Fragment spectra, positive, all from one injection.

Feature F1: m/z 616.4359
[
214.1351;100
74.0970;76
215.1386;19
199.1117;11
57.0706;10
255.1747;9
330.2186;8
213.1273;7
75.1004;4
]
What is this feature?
Best ion formula, uncertain: C40H58NO4+. Another ion of the same compound would help confirm this. Confidence 0.53. RT 630 s.

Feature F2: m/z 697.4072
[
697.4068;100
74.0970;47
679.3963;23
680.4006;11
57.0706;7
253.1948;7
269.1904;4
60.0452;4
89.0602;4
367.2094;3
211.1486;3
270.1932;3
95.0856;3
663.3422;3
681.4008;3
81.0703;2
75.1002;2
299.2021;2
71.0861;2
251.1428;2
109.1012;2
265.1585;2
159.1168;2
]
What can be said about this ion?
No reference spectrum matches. No confident formula. Fragments with one fitting formula: 95.0856 C7H11+, 89.0602 C4H9O2+, 81.0703 C6H9+. RT 631 s.

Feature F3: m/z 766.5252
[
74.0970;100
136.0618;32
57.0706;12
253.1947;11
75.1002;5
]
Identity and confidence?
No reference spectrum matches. No confident formula. Fragments with one fitting formula: 136.0618 C5H6N5+, 74.0970 C4H12N+. RT 643 s.

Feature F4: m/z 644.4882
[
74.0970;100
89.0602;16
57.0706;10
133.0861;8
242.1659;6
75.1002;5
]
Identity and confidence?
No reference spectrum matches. No confident formula. Fragments with one fitting formula: 89.0602 C4H9O2+. RT 637 s.

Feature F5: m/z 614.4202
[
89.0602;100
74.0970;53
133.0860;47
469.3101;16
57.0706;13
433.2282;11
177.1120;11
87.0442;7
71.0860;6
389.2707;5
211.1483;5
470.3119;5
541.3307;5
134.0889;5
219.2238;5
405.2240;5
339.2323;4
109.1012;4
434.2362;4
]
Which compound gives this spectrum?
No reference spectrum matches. No confident formula. Fragments with one fitting formula: 89.0602 C4H9O2+, 87.0442 C4H7O2+, 71.0860 C5H11+. RT 633 s.

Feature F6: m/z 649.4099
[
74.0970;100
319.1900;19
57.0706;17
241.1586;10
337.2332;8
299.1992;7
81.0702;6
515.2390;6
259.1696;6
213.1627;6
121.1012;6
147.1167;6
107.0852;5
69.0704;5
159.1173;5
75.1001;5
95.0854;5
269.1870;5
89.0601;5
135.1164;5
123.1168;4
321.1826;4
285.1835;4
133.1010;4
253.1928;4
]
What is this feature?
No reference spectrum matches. No confident formula. Fragments with one fitting formula: 147.1167 C11H15+, 107.0852 C8H11+, 81.0702 C6H9+. RT 645 s.

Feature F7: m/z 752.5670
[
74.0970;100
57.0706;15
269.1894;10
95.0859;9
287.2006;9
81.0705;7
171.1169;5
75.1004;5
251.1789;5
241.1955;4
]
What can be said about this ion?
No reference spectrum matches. No confident formula. Fragments with one fitting formula: 171.1169 C13H15+, 95.0859 C7H11+. RT 629 s.

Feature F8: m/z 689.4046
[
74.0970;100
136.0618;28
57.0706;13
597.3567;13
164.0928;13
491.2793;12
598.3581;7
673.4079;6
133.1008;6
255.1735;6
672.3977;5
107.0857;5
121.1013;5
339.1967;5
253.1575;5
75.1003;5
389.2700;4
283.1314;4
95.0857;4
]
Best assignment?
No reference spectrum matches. No confident formula. Fragments with one fitting formula: 164.0928 C7H10N5+, 136.0618 C5H6N5+, 107.0857 C8H11+. RT 630 s.

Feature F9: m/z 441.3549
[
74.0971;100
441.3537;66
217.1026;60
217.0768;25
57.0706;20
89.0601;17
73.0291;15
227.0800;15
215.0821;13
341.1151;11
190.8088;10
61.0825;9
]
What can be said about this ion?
The ion is C24H50NaO5+. Another ion of the same compound would help confirm this. RT 639 s.

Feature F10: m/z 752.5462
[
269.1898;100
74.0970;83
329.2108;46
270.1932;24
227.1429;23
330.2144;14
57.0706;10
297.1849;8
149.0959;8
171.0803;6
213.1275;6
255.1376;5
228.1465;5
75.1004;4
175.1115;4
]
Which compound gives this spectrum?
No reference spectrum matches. No confident formula. Fragments with one fitting formula: 171.0803 C12H11O+, 149.0959 C10H13O+. RT 641 s.

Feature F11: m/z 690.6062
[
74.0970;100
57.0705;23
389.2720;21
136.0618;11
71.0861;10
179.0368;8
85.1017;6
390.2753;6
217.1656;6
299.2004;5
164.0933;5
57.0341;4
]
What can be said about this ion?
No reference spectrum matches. No confident formula. Fragments with one fitting formula: 136.0618 C5H6N5+, 85.1017 C6H13+. RT 641 s.

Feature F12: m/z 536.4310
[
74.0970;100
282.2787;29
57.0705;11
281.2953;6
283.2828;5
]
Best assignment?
Best ion formula, uncertain: C32H58NO5+. Another ion of the same compound would help confirm this. Confidence 0.63. RT 640 s.

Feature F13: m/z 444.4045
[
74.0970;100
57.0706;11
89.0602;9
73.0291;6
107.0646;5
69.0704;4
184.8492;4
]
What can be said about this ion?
Assigned ions: 74.0970 C4H12N+, 73.0291 C3H5O2+, 69.0704 C5H9+, 57.0706 C4H9+. Best ion formula, uncertain: C26H54NO4+. Confidence 0.82. RT 643 s.

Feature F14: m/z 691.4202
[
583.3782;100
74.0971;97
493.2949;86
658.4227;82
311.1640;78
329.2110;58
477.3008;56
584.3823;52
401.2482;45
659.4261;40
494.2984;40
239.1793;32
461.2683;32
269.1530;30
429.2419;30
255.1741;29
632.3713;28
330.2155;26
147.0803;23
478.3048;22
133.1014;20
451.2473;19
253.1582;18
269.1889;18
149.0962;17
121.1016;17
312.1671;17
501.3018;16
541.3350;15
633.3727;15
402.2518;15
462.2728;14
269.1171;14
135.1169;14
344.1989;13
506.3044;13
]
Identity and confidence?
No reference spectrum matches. No confident formula. Fragments with one fitting formula: 149.0962 C10H13O+, 147.0803 C10H11O+, 135.1169 C10H15+. RT 632 s.

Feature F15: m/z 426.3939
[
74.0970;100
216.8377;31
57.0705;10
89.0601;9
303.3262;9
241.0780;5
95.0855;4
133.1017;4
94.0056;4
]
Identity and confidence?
Fragments: 95.0855 C7H11+, 74.0970 C4H12N+, 57.0705 C4H9+. Best ion formula, uncertain: C26H52NO3+. Confidence 0.68. RT 633 s.

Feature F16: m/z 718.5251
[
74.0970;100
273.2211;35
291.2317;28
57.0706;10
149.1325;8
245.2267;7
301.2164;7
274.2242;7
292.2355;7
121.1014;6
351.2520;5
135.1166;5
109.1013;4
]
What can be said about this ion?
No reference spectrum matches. No confident formula. Fragments with one fitting formula: 149.1325 C11H17+. RT 642 s.

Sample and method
Source given for the study: environmental samples
Acquired on: Q Exactive HF
Preparation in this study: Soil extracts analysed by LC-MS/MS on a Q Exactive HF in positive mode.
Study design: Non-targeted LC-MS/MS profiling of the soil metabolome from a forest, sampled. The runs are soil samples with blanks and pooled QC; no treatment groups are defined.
Method: positive mode LC-MS/MS, Q Exactive HF
Material: forest soil
Setting: forest
Project: Tuebingen Forest Soil Meta-Metabolome
